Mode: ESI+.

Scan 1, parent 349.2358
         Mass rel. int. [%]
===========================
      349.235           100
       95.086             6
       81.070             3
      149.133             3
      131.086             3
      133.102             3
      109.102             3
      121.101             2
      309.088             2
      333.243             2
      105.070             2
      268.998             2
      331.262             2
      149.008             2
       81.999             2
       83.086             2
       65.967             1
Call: Tentative composition C19H34NaO4+. Another ion of the same compound would help confirm this. Elutes at 310 s.

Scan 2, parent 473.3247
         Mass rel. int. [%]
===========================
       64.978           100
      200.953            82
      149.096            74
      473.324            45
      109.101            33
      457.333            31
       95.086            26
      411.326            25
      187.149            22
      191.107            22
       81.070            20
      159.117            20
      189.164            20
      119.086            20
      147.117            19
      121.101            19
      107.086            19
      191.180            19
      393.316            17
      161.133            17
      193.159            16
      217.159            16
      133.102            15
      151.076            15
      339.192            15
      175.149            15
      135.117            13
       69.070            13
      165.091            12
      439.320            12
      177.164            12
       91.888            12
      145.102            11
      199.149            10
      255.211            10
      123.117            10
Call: Likely formula C27H46O5 ([M+Na]+, ion C27H46NaO5+). Class: Steroids and steroid derivatives. Another ion of the same compound would help confirm this. Elutes at 311 s.

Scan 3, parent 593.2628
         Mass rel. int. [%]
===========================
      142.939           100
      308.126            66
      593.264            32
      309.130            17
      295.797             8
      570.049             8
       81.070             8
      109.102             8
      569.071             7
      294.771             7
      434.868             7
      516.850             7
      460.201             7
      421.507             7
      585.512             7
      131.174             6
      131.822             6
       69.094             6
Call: Ion formula C34H38N2NaO6+; adduct and structure open. A better scan would help confirm this. Elutes at 312 s.

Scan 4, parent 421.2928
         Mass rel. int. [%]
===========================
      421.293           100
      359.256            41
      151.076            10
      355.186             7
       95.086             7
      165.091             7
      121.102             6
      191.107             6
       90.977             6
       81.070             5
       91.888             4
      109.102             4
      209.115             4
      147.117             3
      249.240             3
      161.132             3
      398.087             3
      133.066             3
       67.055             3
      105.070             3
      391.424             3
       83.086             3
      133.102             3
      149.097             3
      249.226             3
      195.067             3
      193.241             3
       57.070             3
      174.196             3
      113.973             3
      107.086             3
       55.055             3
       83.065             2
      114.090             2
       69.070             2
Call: Small ions: 165.091 C10H13O2+, 151.076 C9H11O2+, 121.102 C9H13+, 95.086 C7H11+, 81.070 C6H9+. No formula scored well. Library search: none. Elutes at 312 s.

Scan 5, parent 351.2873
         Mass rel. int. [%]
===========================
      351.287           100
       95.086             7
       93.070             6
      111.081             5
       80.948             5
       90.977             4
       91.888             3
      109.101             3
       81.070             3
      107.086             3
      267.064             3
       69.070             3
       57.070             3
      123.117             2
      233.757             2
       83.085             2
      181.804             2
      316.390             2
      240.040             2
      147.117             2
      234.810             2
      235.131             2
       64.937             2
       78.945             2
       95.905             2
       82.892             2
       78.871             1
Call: Small ions: 111.081 C7H11O+, 109.101 C8H13+, 95.086 C7H11+, 93.070 C7H9+, 81.070 C6H9+. No formula scored well. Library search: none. Elutes at 314 s.

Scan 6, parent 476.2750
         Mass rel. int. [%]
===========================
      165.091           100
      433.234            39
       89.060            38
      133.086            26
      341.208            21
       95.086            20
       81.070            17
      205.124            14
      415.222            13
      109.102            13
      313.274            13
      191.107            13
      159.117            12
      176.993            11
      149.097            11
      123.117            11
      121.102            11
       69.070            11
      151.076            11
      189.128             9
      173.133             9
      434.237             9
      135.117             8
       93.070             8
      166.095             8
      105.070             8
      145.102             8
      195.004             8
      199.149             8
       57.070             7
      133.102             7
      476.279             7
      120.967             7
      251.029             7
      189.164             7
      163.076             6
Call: Likely the lipid LPE 16:0 (C21H44NO7P, [M+Na]+). Another ion of the same compound would help confirm this. Elutes at 315 s.

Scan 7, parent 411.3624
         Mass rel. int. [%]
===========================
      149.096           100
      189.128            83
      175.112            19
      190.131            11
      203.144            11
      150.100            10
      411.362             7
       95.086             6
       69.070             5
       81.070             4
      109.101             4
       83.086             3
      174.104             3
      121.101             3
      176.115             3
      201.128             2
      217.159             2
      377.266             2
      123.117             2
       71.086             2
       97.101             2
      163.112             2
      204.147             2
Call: Main product ions: 189.128 C13H17O+, 175.112 C12H15O+, 149.096 C10H13O+. [M+H]+ of C29H46O; a weak lead is CC(C)=CCCC(C)CCCC(C)=CCCC1(C)CCc2cc(C)c(C)c(C)c2O1 or something close to it. Class: Prenol lipids. Elutes at 315 s.
Structure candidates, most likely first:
- 0.09 CC(C)=CCCC(C)CCCC(C)=CCCC1(C)CCc2cc(C)c(C)c(C)c2O1 as [M+H]+
- 0.06 CC(C)=CCCC(C)CCCC(C)CCCC1(C)CCc2c(C)c(O)c(C)c(C)c2O1 as [M+H-H2O]+
- 0.03 CC(C)=CCCC(C)CCCC(C)=CCCC1(C)CCc2c(C)cc(C)c(C)c2O1 as [M+H]+ (in silico)
- 0.82 something else

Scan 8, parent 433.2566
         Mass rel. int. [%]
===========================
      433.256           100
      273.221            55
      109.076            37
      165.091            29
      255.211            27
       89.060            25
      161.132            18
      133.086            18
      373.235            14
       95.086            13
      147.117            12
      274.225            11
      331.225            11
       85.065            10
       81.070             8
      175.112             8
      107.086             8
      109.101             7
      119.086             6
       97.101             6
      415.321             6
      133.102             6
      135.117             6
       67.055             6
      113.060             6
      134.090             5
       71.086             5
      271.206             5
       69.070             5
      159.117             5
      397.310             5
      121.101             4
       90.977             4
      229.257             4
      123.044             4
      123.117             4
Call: Neutral losses: C2H4O2 to 373.235. Main product ions: 373.235 C21H34NaO4+, 273.221 C19H29O+, 255.211 C19H27+, 165.091 C10H13O2+, 161.132 C12H17+, 95.086 C7H11+. Likely formula C23H38O6 ([M+Na]+, ion C23H38NaO6+). Elutes at 316 s.

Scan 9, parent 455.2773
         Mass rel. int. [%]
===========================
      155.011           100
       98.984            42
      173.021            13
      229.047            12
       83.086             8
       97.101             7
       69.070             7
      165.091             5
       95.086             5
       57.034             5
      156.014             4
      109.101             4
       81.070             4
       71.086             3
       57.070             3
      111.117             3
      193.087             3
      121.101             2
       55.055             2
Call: Peaks explained: 155.011 C3H8O5P+, 98.984 H4O4P+. A weak lead: LPG O-15:1, C21H43O8P, [M+H]+. Elutes at 317 s.

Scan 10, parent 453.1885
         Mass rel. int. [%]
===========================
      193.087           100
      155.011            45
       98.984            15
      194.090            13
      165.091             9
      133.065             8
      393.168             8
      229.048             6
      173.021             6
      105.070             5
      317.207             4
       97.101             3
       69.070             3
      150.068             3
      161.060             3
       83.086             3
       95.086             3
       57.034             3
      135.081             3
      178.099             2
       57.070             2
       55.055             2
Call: Assigned ions: 393.168 C22H26NaO5+, 229.048 C11H10NaO4+, 193.087 C11H13O3+, 173.021 C8H6NaO3+, 165.091 C10H13O2+, 133.065 C9H9O+. Tentatively C=CCc1cc(OC)c(OC(C)C(OC(C)=O)c2ccc(OC)c(OC)c2)c(OC)c1 (C24H30O7, [M+Na]+). Elutes at 318 s.
Structure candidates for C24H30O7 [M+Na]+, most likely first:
- 0.52 C=CCc1cc(OC)c(OC(C)C(OC(C)=O)c2ccc(OC)c(OC)c2)c(OC)c1
- 0.07 C=CCc1ccc(OC)c(OC(C)C(OC(C)=O)c2ccc(OC)c(OC)c2)c1OC
- 0.41 something else

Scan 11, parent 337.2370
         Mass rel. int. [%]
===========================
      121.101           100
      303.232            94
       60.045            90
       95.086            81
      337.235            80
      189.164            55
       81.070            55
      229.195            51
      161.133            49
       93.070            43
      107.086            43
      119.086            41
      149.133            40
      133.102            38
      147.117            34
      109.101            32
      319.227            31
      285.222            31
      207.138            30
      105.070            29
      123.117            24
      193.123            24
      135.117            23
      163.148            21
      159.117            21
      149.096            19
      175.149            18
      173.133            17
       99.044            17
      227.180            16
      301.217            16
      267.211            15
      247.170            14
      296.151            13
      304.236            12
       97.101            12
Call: Neutral losses: H2O to 319.227, 2 H2O to 301.217. Small ions: 161.133 C12H17+, 121.101 C9H13+, 95.086 C7H11+, 81.070 C6H9+, 60.045 C2H6NO+. No formula scored well. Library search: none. Elutes at 318 s.

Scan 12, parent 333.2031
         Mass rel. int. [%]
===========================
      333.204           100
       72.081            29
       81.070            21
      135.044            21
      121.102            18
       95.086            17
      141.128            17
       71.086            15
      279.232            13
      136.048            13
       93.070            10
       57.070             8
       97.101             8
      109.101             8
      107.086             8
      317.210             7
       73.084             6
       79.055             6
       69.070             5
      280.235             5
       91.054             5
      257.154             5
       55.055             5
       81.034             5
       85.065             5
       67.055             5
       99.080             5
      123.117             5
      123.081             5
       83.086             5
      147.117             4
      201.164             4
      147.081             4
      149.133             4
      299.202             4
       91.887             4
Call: Small ions: 141.128 C9H17O+, 121.102 C9H13+, 95.086 C7H11+, 81.070 C6H9+, 72.081 C4H10N+. No formula scored well. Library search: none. Elutes at 319 s.

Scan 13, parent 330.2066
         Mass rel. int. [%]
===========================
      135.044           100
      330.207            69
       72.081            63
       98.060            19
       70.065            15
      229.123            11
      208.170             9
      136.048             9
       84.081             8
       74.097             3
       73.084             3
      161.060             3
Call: Fragment formulas: 135.044 C8H7O2+, 98.060 C5H8NO+, 72.081 C4H10N+. Tentatively Piperamide-C9:1, O=C(CCCCCCC=Cc1ccc2c(c1)OCO2)N1CCCC1 (C20H27NO3, [M+H]+). Class: Benzodioxoles. Elutes at 319 s.
Structure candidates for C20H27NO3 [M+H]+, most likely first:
- 0.67 Piperamide-C9:1, O=C(CCCCCCC=Cc1ccc2c(c1)OCO2)N1CCCC1
- 0.33 something else

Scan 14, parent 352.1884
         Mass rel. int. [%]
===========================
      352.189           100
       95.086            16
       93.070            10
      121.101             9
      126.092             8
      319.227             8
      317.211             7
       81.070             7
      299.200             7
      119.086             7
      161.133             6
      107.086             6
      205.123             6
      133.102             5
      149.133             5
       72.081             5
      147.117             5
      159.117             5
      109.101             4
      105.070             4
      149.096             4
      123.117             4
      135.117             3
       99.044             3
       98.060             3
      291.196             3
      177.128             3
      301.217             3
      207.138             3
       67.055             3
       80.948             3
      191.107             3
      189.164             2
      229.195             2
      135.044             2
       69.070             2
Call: Tentatively Piperamide-C9:1, O=C(CCCCCCC=Cc1ccc2c(c1)OCO2)N1CCCC1 (C20H27NO3, [M+Na]+). Class: Benzodioxoles. Another ion of the same compound would help confirm this. Elutes at 319 s.

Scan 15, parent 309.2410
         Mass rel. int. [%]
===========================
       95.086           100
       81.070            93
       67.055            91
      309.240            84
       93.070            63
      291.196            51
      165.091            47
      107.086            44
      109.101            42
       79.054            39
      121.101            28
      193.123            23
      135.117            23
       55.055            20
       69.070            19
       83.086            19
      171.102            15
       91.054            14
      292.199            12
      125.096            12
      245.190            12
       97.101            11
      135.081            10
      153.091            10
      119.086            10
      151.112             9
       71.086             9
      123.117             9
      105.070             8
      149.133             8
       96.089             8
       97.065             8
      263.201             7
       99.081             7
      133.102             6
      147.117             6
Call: Small ions: 165.091 C10H13O2+, 95.086 C7H11+, 93.070 C7H9+, 81.070 C6H9+, 67.055 C5H7+. No formula scored well. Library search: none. Elutes at 320 s.

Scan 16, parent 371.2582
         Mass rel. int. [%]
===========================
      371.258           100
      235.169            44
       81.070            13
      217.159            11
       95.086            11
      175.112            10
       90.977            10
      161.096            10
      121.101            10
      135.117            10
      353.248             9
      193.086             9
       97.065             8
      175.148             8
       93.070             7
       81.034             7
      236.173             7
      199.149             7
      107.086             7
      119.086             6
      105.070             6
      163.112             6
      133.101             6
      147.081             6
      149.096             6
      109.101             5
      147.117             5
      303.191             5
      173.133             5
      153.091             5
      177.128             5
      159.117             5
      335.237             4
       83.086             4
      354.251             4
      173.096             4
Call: Neutral losses: H2O to 353.248, 2 H2O to 335.237. Main product ions: 235.169 C15H23O2+, 81.070 C6H9+. [M+H]+ of C24H34O3, probably 3-oxochola-4,6-dien-24-oate, CC(CCC(=O)O)C1CCC2C3C=CC4=CC(=O)CCC4(C)C3CCC12C. Class: Steroids and steroid derivatives. Elutes at 320 s.
Structure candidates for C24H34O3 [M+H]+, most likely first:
- 0.85 3-oxochola-4,6-dien-24-oate, CC(CCC(=O)O)C1CCC2C3C=CC4=CC(=O)CCC4(C)C3CCC12C
- 0.15 something else

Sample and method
Species: Homo sapiens
Mass spectrometer: Q Exactive
Material: feces
Material form: lyophilized
Treatment: vegan diet
Method: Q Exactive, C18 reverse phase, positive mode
Extract: methanol-water (1:1)
Title: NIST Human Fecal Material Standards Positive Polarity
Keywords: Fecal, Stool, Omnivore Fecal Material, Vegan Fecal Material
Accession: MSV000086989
